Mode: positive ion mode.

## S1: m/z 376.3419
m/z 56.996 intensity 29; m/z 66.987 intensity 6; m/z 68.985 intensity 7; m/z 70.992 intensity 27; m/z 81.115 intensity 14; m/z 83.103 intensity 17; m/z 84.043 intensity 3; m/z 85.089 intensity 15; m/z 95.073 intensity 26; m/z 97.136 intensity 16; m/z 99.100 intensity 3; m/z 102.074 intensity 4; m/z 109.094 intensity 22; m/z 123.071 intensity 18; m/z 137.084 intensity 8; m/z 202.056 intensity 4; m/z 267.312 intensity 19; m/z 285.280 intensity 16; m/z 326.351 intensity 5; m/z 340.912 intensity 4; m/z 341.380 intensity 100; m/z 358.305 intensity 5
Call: Best ion formula, uncertain: C21H46NO4+. This scan alone may not settle the call. Some main peaks are unassigned, so the spectrum may be mixed. It comes off at 1151 s.

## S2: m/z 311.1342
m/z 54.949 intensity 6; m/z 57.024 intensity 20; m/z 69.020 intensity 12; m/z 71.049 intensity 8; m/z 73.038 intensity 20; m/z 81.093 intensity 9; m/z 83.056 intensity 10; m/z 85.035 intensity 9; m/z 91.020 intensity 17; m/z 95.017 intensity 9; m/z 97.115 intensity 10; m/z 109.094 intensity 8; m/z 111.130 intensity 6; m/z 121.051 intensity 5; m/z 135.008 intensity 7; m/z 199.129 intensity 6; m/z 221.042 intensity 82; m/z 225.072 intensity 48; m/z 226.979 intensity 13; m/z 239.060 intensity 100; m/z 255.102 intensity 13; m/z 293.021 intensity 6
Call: Likely siloxane background ion. This scan alone may not settle the call. Estimated probability 0.93. It comes off at 1151 s.

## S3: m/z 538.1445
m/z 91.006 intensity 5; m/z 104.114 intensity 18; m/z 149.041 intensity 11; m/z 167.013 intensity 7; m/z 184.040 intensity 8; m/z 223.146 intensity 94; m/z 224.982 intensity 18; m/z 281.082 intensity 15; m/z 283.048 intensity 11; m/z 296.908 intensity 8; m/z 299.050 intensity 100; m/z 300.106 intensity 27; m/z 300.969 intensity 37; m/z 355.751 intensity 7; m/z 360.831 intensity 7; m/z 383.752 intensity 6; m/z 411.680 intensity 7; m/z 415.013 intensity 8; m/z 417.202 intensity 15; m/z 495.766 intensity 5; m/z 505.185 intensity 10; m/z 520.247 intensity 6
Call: Likely siloxane background ion. This scan alone may not settle the call. Estimated probability 0.93. It comes off at 1151 s.

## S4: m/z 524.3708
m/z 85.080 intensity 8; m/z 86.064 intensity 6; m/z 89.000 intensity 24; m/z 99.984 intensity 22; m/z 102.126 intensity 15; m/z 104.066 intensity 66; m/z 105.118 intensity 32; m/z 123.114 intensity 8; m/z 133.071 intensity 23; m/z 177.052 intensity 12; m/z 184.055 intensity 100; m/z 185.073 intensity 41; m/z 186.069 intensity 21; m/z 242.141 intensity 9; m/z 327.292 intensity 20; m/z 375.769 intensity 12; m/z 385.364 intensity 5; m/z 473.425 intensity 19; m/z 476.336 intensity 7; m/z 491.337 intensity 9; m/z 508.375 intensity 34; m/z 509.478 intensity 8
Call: Best ion formula, uncertain: C26H55NO7P+. This scan alone may not settle the call. Some main peaks are unassigned, so the spectrum may be mixed. It comes off at 1152 s.

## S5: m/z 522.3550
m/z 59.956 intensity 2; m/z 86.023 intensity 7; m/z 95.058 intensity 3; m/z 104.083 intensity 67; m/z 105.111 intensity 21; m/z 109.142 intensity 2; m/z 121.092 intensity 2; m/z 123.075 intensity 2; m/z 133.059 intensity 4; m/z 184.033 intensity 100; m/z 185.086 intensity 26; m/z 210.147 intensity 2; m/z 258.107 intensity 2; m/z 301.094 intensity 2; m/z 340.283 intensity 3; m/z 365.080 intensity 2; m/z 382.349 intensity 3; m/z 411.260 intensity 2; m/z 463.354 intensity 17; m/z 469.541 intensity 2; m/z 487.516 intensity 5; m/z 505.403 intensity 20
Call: Best ion formula, uncertain: C26H53NO7P+. This scan alone may not settle the call. Some main peaks are unassigned, so the spectrum may be mixed. It comes off at 1153 s.

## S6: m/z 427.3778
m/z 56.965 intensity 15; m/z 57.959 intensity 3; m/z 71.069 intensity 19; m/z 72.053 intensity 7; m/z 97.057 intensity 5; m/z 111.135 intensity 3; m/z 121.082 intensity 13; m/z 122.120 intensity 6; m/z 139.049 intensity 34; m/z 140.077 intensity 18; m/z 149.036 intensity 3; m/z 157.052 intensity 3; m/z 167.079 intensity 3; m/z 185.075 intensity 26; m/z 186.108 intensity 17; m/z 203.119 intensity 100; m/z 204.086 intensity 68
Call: Ion formula C26H51O4+; adduct and structure open. This scan alone may not settle the call. Some main peaks are unassigned, so the spectrum may be mixed. It comes off at 1154 s.

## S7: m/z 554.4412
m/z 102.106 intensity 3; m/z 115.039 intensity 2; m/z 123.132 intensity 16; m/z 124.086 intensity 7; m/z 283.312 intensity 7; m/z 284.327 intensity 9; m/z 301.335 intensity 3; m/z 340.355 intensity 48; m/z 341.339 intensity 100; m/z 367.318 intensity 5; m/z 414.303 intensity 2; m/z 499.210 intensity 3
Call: Ion formula C32H60NO6+; adduct and structure open. This scan alone may not settle the call. It comes off at 1154 s.

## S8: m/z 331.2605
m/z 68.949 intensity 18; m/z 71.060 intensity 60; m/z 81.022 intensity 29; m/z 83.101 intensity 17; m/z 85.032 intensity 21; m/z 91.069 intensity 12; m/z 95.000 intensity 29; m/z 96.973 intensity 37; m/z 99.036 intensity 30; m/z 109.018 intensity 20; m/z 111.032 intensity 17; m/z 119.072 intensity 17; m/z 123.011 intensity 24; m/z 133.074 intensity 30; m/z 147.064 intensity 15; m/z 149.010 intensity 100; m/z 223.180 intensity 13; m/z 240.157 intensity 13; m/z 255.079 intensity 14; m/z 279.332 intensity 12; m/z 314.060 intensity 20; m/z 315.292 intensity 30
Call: Best ion formula, uncertain: C20H36NaO2+. This ion alone may not settle the call. Some main peaks are unassigned, so the spectrum may be mixed. It comes off at 1154 s.

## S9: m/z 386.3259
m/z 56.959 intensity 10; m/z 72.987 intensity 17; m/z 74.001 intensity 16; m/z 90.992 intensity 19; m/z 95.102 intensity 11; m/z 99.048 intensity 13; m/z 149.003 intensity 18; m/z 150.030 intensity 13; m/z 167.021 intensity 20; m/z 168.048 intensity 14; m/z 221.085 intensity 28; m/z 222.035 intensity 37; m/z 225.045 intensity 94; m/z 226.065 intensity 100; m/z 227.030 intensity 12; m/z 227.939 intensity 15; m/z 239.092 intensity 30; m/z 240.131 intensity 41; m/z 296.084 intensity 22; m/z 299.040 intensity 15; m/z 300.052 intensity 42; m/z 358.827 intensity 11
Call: Best ion formula, uncertain: C22H44NO4+. Some main peaks are unassigned, so the spectrum may be mixed. It comes off at 1154 s.

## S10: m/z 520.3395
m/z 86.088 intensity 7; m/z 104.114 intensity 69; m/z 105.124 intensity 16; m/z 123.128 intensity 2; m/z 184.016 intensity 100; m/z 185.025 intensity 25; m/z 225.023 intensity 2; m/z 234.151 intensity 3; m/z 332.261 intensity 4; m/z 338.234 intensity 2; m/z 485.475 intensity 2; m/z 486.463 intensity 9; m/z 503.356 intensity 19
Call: Ion formula C26H51NO7P+; adduct and structure open. This scan alone may not settle the call. It comes off at 1154 s.

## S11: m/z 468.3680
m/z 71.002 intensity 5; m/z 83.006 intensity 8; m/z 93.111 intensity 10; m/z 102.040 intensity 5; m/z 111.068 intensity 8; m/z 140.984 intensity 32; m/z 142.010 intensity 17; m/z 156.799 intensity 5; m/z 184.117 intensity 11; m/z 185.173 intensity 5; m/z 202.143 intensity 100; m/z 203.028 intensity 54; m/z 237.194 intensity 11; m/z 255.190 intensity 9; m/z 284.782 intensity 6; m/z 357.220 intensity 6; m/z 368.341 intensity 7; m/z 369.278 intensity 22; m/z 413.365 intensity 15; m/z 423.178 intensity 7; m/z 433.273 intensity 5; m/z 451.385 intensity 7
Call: Best ion formula, uncertain: C27H50NO5+. It comes off at 1154 s.

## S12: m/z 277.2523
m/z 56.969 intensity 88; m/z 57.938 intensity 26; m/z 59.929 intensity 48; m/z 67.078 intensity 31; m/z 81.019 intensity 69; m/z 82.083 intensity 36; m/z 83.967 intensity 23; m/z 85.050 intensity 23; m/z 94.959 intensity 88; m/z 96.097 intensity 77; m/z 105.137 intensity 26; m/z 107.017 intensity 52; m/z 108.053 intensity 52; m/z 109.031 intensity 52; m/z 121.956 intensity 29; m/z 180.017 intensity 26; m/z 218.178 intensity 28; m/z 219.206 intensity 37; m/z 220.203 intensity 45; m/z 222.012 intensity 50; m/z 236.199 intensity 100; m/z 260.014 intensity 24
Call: Ion formula C19H33O+; adduct and structure open. This scan alone may not settle the call. Some main peaks are unassigned, so the spectrum may be mixed. It comes off at 1155 s.

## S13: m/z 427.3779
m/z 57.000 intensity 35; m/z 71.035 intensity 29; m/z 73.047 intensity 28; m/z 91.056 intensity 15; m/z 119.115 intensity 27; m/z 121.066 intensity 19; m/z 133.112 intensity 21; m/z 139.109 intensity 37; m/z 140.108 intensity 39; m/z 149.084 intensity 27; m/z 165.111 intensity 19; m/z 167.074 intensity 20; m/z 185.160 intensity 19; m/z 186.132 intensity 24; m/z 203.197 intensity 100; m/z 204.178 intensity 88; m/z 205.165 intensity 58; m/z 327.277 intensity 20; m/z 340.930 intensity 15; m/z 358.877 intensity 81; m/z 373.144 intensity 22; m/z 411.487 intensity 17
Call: Ion formula C26H51O4+; adduct and structure open. This scan alone may not settle the call. Some main peaks are unassigned, so the spectrum may be mixed. It comes off at 1155 s.

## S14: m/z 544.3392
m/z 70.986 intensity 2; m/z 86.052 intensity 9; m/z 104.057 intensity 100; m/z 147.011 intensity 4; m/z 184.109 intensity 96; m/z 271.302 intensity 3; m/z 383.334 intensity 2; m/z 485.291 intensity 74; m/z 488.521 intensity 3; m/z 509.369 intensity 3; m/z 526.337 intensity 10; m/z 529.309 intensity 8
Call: Best ion formula, uncertain: C28H51NO7P+. This scan alone may not settle the call. It comes off at 1155 s.

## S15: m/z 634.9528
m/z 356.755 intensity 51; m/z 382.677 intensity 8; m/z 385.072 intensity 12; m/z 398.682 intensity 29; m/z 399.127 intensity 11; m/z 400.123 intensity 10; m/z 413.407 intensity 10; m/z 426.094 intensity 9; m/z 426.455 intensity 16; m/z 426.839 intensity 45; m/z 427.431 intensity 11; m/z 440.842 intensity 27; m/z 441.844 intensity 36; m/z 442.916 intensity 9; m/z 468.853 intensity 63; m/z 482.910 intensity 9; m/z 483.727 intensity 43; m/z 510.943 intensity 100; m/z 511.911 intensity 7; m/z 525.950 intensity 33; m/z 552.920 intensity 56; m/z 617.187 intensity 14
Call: Likely inorganic or metal-containing ion. Estimated probability 0.65. It comes off at 1155 s.

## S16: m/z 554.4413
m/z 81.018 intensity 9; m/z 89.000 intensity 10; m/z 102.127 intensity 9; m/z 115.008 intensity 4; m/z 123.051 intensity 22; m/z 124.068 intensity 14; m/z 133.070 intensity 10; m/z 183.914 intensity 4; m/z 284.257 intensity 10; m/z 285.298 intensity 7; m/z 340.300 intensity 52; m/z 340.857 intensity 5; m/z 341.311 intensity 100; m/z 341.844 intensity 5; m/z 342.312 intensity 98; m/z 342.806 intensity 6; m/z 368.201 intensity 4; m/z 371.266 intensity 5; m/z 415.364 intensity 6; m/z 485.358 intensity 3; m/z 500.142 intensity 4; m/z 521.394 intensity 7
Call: Ion formula C32H60NO6+; adduct and structure open. This scan alone may not settle the call. It comes off at 1155 s.

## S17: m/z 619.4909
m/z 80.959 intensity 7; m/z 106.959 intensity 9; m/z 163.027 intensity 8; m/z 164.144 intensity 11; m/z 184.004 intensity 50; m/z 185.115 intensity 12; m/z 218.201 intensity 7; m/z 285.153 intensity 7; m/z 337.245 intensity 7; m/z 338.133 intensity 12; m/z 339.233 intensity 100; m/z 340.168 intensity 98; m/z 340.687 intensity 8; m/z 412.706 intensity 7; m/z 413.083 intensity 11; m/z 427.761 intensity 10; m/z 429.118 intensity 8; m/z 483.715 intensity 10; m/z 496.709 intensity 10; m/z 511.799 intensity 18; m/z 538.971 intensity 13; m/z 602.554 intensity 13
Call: Best ion formula, uncertain: C36H68NaO6+. This scan alone may not settle the call. It comes off at 1155 s.

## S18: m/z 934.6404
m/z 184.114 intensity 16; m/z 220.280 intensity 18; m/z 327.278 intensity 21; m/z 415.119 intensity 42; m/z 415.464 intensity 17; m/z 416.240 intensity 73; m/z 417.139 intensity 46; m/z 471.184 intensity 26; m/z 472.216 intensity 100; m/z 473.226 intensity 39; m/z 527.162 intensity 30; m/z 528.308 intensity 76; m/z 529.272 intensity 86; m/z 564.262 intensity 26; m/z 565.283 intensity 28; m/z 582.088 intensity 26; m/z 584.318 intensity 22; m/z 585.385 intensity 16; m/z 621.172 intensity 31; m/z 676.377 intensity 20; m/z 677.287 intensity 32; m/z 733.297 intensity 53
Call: Best ion formula, uncertain: C56H88NO10+. This scan alone may not settle the call. It comes off at 1155 s.

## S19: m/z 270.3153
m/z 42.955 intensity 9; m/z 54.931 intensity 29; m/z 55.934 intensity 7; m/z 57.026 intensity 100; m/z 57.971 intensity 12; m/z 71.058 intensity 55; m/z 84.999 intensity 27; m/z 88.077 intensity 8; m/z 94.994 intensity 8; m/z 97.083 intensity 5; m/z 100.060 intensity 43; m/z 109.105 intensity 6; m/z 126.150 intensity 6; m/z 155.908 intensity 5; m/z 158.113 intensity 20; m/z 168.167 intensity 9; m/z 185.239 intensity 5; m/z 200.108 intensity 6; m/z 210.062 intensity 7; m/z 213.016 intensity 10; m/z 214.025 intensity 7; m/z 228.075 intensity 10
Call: Best ion formula, uncertain: C18H40N+. Some main peaks are unassigned, so the spectrum may be mixed. It comes off at 1155 s.

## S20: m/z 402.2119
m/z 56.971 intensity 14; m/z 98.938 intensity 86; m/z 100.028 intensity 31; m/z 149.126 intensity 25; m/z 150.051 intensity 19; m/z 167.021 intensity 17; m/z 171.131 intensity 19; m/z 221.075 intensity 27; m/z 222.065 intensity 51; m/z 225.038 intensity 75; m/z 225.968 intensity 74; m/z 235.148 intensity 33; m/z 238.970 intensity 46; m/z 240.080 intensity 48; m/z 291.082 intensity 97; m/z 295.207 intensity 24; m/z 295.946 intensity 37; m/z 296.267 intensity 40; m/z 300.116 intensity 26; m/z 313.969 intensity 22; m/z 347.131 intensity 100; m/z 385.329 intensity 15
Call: Best ion formula, uncertain: C19H32NO8+. Some main peaks are unassigned, so the spectrum may be mixed. It comes off at 1156 s.

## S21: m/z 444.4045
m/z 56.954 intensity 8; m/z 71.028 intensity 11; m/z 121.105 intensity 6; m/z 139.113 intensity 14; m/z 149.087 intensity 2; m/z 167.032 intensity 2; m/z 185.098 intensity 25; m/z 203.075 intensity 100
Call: Ion formula C26H54NO4+; adduct and structure open. This scan alone may not settle the call. Some main peaks are unassigned, so the spectrum may be mixed. It comes off at 1156 s.

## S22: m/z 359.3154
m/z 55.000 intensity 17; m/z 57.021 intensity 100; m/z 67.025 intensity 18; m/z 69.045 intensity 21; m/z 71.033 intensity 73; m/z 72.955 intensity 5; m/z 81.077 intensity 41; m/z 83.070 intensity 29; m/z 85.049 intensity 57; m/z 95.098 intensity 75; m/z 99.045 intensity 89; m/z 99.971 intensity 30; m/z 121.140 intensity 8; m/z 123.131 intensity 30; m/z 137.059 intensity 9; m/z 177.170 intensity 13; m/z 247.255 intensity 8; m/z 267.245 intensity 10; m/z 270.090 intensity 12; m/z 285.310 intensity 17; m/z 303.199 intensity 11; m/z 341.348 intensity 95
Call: Ion formula C21H43O4+; adduct and structure open. This scan alone may not settle the call. Some main peaks are unassigned, so the spectrum may be mixed. It comes off at 1156 s.

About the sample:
Organism or sample type: Homo sapiens
Mass spectrometer: Orbitrap Eclipse
Material: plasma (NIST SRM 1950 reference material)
Method: MS/MS in quadrupole linear ion trap
Dataset: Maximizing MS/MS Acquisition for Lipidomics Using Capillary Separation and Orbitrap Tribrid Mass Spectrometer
